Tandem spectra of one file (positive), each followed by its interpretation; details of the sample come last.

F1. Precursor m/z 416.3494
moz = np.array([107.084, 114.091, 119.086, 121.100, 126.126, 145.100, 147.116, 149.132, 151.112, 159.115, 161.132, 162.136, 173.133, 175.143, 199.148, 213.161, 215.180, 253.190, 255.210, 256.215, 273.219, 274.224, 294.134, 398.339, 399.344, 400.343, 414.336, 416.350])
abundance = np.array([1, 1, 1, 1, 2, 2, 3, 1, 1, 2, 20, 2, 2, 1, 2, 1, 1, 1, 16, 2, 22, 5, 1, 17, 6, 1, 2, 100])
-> The ion is C27H46NO2+. Class: Steroids and steroid derivatives. Possibly formed in the source. Estimated probability 1.00. Eluted at 188 s.
Annotated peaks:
114.091 C6H12NO+
119.086 C9H11+
145.100 C11H13+
147.116 C11H15+
149.132 C11H17+
151.112 C10H15O+
161.132 C12H17+
173.133 C13H17+
199.148 C15H19+
255.210 C19H27+
398.339 C27H44NO+
416.350 C27H46NO2+ (precursor)

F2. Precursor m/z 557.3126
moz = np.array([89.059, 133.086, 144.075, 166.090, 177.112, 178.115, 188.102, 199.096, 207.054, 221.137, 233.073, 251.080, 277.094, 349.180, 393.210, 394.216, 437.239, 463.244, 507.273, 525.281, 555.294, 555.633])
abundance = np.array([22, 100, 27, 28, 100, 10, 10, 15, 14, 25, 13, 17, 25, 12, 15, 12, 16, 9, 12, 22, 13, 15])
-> By mass alone: 133.086 C6H13O3+, 89.059 C4H9O2+. Commonly read as 133.086 (polyethylene glycol unit), 89.059 (polyethylene glycol unit), though other structures fit. Eluted at 223 s.

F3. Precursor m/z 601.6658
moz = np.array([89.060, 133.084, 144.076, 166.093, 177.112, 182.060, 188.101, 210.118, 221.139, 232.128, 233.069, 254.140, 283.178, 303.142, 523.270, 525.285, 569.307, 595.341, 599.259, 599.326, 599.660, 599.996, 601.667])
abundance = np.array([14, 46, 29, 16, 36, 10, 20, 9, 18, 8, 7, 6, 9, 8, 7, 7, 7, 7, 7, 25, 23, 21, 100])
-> By mass alone: 144.076 C5H10N3O2+, 89.060 C4H9O2+. Commonly read as 89.060 (polyethylene glycol unit), though other structures fit. Eluted at 228 s.

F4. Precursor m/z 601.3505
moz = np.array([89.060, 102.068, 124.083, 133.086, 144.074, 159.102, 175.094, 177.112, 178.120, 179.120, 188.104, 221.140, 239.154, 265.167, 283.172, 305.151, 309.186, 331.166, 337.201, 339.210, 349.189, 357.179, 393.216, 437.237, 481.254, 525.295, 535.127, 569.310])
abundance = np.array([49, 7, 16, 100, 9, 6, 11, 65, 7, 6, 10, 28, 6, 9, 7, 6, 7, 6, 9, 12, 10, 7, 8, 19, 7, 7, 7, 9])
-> By mass alone: 133.086 C6H13O3+, 89.060 C4H9O2+. Commonly read as 133.086 (polyethylene glycol unit), 89.060 (polyethylene glycol unit), though other structures fit. Eluted at 230 s.

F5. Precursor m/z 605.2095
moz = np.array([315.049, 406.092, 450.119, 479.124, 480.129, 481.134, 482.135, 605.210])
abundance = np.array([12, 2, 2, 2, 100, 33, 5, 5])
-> Ranked ion formulas (unconfirmed): C32H33N2O10+ (score 0.12, explains 84%). Eluted at 297 s.

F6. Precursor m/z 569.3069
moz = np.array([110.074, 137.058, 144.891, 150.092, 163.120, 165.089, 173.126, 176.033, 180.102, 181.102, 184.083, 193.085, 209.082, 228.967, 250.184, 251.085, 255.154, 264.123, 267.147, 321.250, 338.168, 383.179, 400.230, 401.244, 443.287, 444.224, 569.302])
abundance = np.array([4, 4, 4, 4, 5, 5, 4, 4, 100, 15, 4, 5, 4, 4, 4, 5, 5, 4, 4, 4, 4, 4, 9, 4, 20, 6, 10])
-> C32H42N4NaO4+; most likely C32H42N4O4 as [M+Na]+. No structure assigned. Class: Tetrapyrroles and derivatives. Another ion of the same compound would help confirm this. Estimated probability 0.74. Eluted at 300 s.
Annotated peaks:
150.092 C9H12NO+
163.120 C8H16N2Na+
165.089 C8H14NaO2+
180.102 C10H14NO2+
193.085 C11H13O3+
251.085 C20H11+
264.123 C14H18NO4+
267.147 C15H20N2NaO+
444.224 C25H31N3NaO3+

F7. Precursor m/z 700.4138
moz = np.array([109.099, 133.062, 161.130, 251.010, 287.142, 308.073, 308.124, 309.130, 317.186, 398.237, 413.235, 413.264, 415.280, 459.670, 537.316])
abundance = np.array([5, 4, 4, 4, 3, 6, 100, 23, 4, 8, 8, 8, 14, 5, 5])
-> Ranked ion formulas (unconfirmed): C34H64NNaO10P+ (score 0.33, explains 95%). Eluted at 359 s.

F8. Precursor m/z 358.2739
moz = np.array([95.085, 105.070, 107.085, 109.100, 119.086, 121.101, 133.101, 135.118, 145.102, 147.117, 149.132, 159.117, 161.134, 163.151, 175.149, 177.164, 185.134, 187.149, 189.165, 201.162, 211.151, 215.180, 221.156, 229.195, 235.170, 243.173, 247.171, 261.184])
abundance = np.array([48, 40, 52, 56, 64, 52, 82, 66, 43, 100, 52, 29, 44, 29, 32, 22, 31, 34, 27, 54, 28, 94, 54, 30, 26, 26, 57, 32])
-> By mass alone: 149.132 C11H17+, 133.101 C10H13+, 121.101 C9H13+, 119.086 C9H11+, 109.100 C8H13+, 107.085 C8H11+, 105.070 C8H9+, 95.085 C7H11+. Eluted at 404 s.

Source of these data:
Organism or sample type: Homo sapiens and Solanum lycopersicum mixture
Mass spectrometer: maXis
Study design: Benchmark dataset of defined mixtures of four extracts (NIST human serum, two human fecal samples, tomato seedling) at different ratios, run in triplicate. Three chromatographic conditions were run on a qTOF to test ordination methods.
Sample metadata: serum percent: 20; material: mixture of human serum (NIST SRM 1950), human fecal extracts and tomato seedling extract; extract: 70/30 methanol/water, SPE Oasis HLB
Study: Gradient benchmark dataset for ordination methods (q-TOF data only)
